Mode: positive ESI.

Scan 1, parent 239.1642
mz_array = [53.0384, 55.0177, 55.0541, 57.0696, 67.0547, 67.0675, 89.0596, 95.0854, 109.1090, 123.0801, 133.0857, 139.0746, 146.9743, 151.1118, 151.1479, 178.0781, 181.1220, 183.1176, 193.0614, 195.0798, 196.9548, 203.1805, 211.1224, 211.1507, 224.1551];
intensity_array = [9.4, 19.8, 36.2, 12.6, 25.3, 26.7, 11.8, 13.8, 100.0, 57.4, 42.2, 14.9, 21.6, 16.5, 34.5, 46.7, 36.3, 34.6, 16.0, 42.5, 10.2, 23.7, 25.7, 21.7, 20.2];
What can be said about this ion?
Ion formula probably C14H23O3+. This spectrum alone may not be enough to confirm it.

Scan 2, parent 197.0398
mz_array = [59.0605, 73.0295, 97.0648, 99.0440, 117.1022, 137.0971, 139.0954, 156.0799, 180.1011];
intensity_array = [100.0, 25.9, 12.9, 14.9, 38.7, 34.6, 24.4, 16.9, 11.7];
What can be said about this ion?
Low-mass fragments fit 97.0648 C6H9O+, 59.0605 C2H7N2+. Formula: undetermined. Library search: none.

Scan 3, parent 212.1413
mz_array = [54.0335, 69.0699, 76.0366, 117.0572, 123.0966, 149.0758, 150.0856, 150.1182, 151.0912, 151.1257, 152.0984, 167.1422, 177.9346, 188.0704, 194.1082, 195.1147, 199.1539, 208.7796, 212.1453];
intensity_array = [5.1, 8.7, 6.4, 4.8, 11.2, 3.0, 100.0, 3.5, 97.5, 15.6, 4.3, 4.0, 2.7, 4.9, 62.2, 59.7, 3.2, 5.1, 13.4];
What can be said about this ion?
Losses from the precursor: NH3 to 195.1147. Low-mass fragments fit 69.0699 C5H9+, 54.0335 C3H4N+. Formula: undetermined. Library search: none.

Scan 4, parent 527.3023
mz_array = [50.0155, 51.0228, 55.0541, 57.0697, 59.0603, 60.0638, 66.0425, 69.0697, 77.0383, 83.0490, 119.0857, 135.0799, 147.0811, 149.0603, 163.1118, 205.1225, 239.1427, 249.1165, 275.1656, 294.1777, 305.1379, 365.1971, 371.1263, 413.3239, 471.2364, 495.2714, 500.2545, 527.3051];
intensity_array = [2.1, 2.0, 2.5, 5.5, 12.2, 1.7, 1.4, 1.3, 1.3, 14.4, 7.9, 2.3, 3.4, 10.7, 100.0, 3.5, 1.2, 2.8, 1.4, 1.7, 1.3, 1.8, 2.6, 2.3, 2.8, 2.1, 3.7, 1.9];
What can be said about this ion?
Low-mass fragments fit 163.1118 C11H15O+, 119.0857 C9H11+, 83.0490 C5H7O+, 59.0603 C2H7N2+, 57.0697 C4H9+. Formula: undetermined. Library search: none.

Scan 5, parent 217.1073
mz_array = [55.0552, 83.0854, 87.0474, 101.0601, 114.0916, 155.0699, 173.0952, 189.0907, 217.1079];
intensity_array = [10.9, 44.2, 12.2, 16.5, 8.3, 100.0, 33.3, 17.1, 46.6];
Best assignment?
Losses from the precursor: C6H10O5 to 55.0552. Low-mass fragments fit 114.0916 C6H12NO+, 101.0601 C5H9O2+, 83.0854 C6H11+. Formula: undetermined. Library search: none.

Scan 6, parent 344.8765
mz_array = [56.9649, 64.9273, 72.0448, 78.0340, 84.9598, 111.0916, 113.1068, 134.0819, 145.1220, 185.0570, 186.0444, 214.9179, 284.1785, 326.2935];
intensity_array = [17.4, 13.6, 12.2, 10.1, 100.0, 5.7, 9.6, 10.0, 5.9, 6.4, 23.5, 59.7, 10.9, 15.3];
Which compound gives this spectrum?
Low-mass fragments fit 113.1068 C6H13N2+, 111.0916 C6H11N2+, 78.0340 C5H4N+, 72.0448 C3H6NO+. Formula: undetermined. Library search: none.

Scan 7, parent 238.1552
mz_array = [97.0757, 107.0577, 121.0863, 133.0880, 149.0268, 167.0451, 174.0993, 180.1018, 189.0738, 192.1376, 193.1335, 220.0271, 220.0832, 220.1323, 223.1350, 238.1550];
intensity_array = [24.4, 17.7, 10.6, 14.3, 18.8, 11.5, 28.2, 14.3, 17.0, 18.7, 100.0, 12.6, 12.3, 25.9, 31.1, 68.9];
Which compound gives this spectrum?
Losses from the precursor: CH3NO to 193.1335. Low-mass fragments fit 97.0757 C5H9N2+. Formula: undetermined. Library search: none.

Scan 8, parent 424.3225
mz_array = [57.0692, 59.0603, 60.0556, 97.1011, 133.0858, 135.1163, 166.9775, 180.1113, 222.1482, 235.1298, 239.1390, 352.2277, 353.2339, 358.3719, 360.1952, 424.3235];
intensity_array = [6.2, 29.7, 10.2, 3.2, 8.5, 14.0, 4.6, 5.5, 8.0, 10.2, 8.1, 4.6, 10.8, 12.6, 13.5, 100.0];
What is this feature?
Low-mass fragments fit 135.1163 C10H15+, 133.0858 C6H13O3+, 97.1011 C7H13+, 59.0603 C2H7N2+, 57.0692 C4H9+. Commonly read as 133.0858 (polyethylene glycol unit), though other structures fit. Formula: undetermined. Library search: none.

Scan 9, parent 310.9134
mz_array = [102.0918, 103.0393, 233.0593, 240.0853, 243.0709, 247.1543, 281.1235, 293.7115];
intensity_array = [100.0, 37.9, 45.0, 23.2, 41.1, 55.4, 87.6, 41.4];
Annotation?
Low-mass fragments fit 103.0393 C4H7O3+, 102.0918 C5H12NO+. Formula: undetermined. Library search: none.

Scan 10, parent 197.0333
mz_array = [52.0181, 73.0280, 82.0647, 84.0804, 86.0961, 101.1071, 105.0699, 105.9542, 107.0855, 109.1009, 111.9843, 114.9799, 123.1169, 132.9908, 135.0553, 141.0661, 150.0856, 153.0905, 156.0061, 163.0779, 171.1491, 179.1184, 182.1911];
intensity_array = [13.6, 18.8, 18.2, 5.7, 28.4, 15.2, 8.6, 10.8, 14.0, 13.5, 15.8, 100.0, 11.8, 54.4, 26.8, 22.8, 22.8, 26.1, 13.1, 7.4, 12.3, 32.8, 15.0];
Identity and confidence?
Low-mass fragments fit 73.0280 C3H5O2+, 52.0181 C3H2N+. Formula: undetermined. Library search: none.

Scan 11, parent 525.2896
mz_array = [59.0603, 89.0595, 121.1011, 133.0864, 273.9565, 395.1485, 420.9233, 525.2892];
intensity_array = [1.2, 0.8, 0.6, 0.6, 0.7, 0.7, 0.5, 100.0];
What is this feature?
Ion formula probably C22H46NaO12+.

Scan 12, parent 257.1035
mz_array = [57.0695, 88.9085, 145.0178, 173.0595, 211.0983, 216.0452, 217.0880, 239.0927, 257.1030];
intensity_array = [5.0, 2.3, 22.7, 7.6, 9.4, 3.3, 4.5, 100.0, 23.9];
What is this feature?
Ion formula probably C13H13N4O2+.
Peaks: 257.1030: C13H13N4O2+ (precursor) | 239.0927: C13H11N4O+ | 211.0983: C12H11N4+ | 173.0595: C11H9O2+

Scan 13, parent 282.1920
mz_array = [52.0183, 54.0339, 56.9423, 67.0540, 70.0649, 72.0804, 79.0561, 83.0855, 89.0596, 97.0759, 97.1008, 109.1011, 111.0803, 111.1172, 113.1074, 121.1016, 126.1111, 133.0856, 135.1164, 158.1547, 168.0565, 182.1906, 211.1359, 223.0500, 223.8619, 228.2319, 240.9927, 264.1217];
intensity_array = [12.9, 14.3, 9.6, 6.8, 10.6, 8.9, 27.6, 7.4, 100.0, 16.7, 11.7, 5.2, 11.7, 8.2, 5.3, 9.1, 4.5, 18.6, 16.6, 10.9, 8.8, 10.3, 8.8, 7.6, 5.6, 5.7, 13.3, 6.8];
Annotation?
Ion formula probably C12H28NO6+.
Ranked candidates for C12H24O6 [M+NH4]+: 18-Crown-6, C1COCCOCCOCCOCCOCCO1 47% | other 53%
Peaks: 158.1547: C9H20NO+ | 135.1164: C10H15+ | 133.0856: C6H13O3+ | 121.1016: C9H13+ | 111.1172: C8H15+ | 111.0803: C7H11O+ | 109.1011: C8H13+ | 97.1008: C7H13+ | 89.0596: C4H9O2+ | 83.0855: C6H11+ | 67.0540: C5H7+

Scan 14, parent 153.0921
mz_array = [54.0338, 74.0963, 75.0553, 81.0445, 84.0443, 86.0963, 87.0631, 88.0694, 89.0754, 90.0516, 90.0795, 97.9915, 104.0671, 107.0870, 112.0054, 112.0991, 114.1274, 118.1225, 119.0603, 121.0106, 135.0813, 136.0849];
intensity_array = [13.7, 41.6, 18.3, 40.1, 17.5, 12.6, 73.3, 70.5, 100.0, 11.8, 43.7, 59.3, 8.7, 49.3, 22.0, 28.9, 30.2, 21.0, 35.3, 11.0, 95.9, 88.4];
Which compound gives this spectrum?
Losses from the precursor: H2O to 135.0813, CH2O2 to 107.0870, CH2O2 + H2O to 89.0754. Low-mass fragments fit 118.1225 C6H16NO+, 74.0963 C4H12N+. Formula: undetermined. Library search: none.

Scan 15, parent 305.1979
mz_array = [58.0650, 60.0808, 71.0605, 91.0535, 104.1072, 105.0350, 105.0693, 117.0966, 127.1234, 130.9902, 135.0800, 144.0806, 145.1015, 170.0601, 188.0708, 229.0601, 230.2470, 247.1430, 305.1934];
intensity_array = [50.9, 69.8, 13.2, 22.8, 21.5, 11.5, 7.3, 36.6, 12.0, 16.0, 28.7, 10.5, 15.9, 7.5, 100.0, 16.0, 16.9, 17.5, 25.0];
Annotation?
Ion C16H25N4O2+, likely [M+H]+ of C16H24N4O2; structure open.
Peaks: 247.1430: C14H19N2O2+ | 188.0708: C11H10NO2+ | 145.1015: C11H13+ | 144.0806: C10H10N+ | 135.0800: C9H11O+ | 127.1234: C7H15N2+ | 105.0693: C8H9+ | 104.1072: C5H14NO+ | 91.0535: C7H7+ | 71.0605: C3H7N2+ | 60.0808: C3H10N+ | 58.0650: C3H8N+

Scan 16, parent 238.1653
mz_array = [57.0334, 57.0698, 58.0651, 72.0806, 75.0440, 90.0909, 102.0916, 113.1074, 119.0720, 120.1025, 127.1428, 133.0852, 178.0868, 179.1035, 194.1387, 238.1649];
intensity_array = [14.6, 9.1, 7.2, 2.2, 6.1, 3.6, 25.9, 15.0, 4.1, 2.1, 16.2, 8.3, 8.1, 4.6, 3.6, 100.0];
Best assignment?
Low-mass fragments fit 120.1025 C5H14NO2+, 113.1074 C6H13N2+, 102.0916 C5H12NO+, 90.0909 C4H12NO+, 75.0440 C3H7O2+, 72.0806 C4H10N+, 58.0651 C3H8N+, 57.0698 C4H9+. Formula: undetermined. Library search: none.

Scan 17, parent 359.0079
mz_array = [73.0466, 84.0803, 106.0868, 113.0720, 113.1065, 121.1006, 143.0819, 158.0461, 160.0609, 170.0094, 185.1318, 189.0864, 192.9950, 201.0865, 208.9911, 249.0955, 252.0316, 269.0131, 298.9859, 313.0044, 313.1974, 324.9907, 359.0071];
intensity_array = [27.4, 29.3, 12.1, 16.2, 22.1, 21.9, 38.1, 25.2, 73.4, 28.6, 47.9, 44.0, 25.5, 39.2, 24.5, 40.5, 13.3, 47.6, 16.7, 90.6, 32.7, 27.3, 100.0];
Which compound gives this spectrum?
Losses from the precursor: C2H4O2 to 298.9859. Low-mass fragments fit 158.0461 C7H4N5+, 143.0819 C6H11N2O2+, 121.1006 C9H13+, 106.0868 C4H12NO2+, 84.0803 C5H10N+. Commonly read as 84.0803 (lysine or pipecolate immonium), though other structures fit. Formula: undetermined. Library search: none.

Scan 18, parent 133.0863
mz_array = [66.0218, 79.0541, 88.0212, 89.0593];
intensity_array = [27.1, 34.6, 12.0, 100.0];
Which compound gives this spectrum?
Ion C6H13O3+, likely [M+H]+ of C6H12O3; structure open.
Ranked candidates for C6H12O3 [M+H]+: Paraldehyde, CC1OC(C)OC(C)O1 41% | other 59%
Peaks: 89.0593: C4H9O2+ | 79.0541: C6H7+

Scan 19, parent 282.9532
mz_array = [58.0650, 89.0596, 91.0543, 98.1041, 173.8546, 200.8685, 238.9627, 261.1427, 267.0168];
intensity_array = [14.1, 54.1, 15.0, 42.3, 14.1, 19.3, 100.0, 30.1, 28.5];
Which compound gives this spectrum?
Losses from the precursor: CO2 to 238.9627. Low-mass fragments fit 58.0650 C3H8N+. Formula: undetermined. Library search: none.
